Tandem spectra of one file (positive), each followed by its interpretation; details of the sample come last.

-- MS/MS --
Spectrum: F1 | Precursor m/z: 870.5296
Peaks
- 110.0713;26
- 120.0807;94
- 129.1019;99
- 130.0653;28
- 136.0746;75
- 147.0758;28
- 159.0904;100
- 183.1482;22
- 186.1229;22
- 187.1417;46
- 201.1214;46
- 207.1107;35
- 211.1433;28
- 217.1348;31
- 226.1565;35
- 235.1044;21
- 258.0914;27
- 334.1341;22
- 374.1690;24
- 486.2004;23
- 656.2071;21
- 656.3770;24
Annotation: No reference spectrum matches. Formula: undetermined. Fragments with one fitting formula: 147.0758 C5H11N2O3+, 130.0653 C9H8N+. Possible markers: 130.0653 (indole methylene). RT 6.9 min.

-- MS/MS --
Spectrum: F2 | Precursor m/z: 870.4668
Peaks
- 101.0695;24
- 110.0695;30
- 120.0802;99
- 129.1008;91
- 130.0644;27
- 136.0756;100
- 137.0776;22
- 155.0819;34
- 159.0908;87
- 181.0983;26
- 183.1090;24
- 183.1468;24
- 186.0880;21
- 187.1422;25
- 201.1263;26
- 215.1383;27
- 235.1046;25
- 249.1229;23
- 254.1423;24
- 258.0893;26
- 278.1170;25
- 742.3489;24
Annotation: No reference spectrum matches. Formula: undetermined. Fragments with one fitting formula: 159.0908 C10H11N2+, 130.0644 C9H8N+. Possible markers: 159.0908 (tryptophan immonium), 130.0644 (indole methylene). RT 6.9 min.

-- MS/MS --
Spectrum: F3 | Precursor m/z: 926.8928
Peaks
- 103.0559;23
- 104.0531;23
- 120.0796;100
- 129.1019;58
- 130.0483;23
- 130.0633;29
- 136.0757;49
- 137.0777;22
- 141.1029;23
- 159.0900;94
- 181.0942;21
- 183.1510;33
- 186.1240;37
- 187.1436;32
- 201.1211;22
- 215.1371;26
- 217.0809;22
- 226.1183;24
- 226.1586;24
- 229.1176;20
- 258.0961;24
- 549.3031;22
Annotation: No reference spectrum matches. Formula: undetermined. Fragments with one fitting formula: 141.1029 C7H13N2O+, 136.0757 C8H10NO+. Possible markers: 136.0757 (tyrosine immonium). RT 7.0 min.

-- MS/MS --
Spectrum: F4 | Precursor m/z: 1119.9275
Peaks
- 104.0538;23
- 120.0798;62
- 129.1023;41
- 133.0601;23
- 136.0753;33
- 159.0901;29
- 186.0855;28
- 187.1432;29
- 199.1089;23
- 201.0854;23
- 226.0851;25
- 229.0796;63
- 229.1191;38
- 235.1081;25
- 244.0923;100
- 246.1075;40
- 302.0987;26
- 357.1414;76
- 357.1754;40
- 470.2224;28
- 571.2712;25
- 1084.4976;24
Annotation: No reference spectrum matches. Formula: undetermined. RT 7.0 min.

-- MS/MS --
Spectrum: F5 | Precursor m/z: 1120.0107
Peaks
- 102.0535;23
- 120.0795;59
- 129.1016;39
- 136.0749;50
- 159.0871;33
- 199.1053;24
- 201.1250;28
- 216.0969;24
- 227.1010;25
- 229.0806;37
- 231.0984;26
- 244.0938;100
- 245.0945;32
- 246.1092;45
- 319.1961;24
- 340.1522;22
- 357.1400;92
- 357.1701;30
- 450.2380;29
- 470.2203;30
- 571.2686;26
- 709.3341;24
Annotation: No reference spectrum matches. Formula: undetermined. RT 7.0 min.

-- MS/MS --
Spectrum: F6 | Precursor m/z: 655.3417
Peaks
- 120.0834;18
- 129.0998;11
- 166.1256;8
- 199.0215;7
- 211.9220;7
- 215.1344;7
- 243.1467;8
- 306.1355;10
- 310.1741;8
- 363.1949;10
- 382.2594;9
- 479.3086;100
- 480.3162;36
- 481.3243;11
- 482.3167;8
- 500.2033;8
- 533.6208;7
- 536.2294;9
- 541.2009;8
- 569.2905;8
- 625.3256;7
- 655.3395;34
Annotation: Ion formula probably C35H52NaO10+. This scan alone may not settle the call. RT 7.1 min.

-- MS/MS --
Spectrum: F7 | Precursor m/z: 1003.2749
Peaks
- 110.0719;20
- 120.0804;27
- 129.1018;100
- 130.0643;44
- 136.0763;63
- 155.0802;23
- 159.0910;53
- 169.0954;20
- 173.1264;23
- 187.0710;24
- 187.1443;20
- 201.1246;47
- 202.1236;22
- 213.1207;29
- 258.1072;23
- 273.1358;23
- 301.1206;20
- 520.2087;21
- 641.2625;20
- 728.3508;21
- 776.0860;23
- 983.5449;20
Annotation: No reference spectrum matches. Formula: undetermined. Fragments with one fitting formula: 159.0910 C10H11N2+, 136.0763 C8H10NO+, 130.0643 C9H8N+. Possible markers: 159.0910 (tryptophan immonium), 136.0763 (tyrosine immonium), 130.0643 (indole methylene). RT 7.2 min.

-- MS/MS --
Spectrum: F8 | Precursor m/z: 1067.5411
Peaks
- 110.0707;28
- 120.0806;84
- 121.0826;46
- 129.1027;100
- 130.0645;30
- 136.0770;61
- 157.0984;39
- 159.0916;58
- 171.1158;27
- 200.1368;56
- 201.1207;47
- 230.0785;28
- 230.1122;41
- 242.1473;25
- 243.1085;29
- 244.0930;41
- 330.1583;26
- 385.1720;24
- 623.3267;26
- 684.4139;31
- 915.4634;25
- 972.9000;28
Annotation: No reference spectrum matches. Formula: undetermined. Fragments with one fitting formula: 171.1158 C13H15+, 130.0645 C9H8N+, 110.0707 C5H8N3+. Possible markers: 130.0645 (indole methylene), 110.0707 (histidine immonium). RT 7.2 min.

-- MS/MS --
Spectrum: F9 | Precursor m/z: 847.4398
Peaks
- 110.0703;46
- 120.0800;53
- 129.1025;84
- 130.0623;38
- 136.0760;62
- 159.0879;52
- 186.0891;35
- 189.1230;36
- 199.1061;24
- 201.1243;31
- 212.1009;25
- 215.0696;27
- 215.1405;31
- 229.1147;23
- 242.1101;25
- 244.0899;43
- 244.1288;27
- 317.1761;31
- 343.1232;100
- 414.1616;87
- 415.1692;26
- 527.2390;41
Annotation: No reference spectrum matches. Formula: undetermined. Fragments with one fitting formula: 136.0760 C8H10NO+, 110.0703 C5H8N3+. Possible markers: 136.0760 (tyrosine immonium), 110.0703 (histidine immonium). RT 7.2 min.

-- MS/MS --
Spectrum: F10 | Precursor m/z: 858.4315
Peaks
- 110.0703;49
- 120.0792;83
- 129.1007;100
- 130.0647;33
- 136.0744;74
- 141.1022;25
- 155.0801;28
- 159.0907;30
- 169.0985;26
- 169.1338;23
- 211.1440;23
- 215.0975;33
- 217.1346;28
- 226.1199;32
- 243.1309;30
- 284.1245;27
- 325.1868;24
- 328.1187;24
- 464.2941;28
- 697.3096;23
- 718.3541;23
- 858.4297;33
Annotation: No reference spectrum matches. Formula: undetermined. Fragments with one fitting formula: 169.1338 C9H17N2O+, 159.0907 C10H11N2+, 141.1022 C7H13N2O+, 130.0647 C9H8N+, 110.0703 C5H8N3+. Possible markers: 159.0907 (tryptophan immonium), 130.0647 (indole methylene), 110.0703 (histidine immonium). RT 7.2 min.

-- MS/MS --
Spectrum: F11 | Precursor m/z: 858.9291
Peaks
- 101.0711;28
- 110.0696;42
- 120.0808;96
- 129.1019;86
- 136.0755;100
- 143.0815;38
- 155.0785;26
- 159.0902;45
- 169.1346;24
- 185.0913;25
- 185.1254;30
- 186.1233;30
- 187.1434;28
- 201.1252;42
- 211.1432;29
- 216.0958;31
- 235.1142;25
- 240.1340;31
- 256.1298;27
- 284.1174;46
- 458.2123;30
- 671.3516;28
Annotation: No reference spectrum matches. Formula: undetermined. Fragments with one fitting formula: 101.0711 C4H9N2O+. RT 7.3 min.

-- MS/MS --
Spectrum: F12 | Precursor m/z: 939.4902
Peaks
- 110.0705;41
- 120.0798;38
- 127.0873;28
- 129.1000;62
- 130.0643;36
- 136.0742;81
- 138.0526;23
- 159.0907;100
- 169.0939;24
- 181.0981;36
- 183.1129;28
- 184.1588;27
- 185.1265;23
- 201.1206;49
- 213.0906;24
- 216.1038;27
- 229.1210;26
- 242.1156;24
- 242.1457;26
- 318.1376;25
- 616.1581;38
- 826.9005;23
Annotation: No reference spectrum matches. Formula: undetermined. Fragments with one fitting formula: 159.0907 C10H11N2+, 130.0643 C9H8N+, 127.0873 C6H11N2O+, 110.0705 C5H8N3+. Possible markers: 159.0907 (tryptophan immonium), 130.0643 (indole methylene), 110.0705 (histidine immonium). RT 7.3 min.

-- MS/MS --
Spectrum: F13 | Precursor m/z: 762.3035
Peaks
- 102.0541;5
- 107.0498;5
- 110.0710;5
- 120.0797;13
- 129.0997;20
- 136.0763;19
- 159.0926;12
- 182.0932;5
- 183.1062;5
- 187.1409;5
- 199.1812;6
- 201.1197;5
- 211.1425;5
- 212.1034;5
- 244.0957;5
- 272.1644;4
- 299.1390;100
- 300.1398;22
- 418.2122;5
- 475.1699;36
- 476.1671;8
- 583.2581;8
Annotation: [M+H]+ of C39H44N4O12; a weak lead is Bilirubin glucuronide, C=CC1=C(C)C(=Cc2[nH]c(Cc3[nH]c(C=C4NC(=O)C(C)=C4C=C)c(C)c3CCC(=O)O)c(CCC(=O)OC3OC(C(=O)O)C(O)C(O)C3O)c2C)NC1=O or something close to it. Likely class: Tetrapyrroles and derivatives. What was isolated is the M+1 isotope of that ion. RT 7.3 min.

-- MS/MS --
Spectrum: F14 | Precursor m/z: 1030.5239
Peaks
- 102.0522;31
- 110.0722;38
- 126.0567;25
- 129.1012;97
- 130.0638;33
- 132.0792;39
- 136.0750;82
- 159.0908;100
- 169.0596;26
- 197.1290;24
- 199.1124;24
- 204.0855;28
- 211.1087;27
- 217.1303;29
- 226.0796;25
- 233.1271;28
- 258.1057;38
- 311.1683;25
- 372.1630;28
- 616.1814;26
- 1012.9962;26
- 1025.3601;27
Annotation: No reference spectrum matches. Formula: undetermined. Fragments with one fitting formula: 159.0908 C10H11N2+. Possible markers: 159.0908 (tryptophan immonium). RT 7.3 min.

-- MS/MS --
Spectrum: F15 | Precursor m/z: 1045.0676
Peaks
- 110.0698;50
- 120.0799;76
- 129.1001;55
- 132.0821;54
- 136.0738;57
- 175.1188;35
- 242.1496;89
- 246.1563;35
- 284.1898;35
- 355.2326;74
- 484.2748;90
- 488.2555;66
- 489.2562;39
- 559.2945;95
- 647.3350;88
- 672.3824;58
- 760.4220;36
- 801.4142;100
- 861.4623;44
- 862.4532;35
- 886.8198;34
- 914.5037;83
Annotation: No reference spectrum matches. Formula: undetermined. RT 7.4 min.

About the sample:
Organism: Mus musculus
Instrument: maXis
Preparation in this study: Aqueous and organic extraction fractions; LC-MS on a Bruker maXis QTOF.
Sample: extract: aqueous
Title: Mouse dataset
Keywords: Mouse
